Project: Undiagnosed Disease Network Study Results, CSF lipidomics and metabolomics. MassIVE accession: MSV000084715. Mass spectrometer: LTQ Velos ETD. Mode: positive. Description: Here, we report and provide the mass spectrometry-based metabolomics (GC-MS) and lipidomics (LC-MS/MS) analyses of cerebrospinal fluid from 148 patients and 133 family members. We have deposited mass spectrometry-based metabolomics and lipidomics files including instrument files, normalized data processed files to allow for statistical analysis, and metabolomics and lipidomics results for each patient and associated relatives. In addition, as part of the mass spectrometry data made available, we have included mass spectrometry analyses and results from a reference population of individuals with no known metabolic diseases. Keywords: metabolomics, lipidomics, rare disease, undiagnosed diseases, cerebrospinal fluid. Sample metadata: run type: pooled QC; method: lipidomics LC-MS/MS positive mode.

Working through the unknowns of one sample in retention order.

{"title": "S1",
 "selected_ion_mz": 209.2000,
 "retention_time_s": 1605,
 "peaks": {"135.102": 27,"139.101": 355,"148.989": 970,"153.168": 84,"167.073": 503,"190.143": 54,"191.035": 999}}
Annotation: Ion formula probably C13H25N2+. This scan alone may not settle the call. Much of the strong signal is not assigned to this ion.

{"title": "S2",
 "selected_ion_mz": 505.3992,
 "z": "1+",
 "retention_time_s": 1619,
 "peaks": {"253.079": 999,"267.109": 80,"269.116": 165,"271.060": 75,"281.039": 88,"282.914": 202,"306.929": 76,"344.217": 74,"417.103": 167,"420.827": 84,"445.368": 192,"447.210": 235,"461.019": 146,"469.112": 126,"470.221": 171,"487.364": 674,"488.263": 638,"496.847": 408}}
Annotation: Ion formula probably C30H53N2O4+. This scan alone may not settle the call. Much of the strong signal is not assigned to this ion.

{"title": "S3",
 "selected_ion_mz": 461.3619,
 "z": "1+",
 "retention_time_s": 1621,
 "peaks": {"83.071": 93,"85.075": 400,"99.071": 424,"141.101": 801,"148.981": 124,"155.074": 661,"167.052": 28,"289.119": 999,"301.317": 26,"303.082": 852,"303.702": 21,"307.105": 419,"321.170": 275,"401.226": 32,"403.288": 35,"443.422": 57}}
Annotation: Ion formula probably C29H49O4+. This scan alone may not settle the call. Much of the strong signal is not assigned to this ion.

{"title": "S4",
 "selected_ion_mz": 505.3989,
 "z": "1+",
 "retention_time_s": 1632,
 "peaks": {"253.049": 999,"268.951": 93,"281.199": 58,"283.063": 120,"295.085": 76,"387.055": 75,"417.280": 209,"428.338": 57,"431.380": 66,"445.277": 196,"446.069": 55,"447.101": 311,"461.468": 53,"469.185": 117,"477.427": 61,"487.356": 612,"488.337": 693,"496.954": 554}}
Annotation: Ion formula probably C30H53N2O4+. This scan alone may not settle the call.

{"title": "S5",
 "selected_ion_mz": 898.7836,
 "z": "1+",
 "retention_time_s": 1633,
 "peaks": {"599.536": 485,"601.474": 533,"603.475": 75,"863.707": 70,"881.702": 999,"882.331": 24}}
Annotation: Composition C57H104NO6+; not identified further. This scan alone may not settle the call. Confidence 0.96.
Peak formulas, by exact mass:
- 599.536 C40H71O3+
- 601.474 C37H63NO5+•

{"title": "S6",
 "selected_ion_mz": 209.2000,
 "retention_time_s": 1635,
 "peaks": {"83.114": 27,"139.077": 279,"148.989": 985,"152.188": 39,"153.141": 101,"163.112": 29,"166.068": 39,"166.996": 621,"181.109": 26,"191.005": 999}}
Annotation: Ion formula probably C13H25N2+. This scan alone may not settle the call. Much of the strong signal is not assigned to this ion.

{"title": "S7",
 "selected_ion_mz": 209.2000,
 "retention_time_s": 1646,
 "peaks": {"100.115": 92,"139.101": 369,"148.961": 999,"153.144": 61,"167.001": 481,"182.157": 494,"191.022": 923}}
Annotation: Ion formula probably C13H25N2+. This scan alone may not settle the call. Much of the strong signal is not assigned to this ion.

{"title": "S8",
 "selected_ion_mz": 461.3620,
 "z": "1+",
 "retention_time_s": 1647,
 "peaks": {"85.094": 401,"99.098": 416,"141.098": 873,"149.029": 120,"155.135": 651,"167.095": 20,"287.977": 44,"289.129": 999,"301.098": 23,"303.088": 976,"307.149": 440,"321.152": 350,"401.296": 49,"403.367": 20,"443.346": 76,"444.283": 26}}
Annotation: Composition C29H49O4+; not identified further. This scan alone may not settle the call. Much of the strong signal is not assigned to this ion.
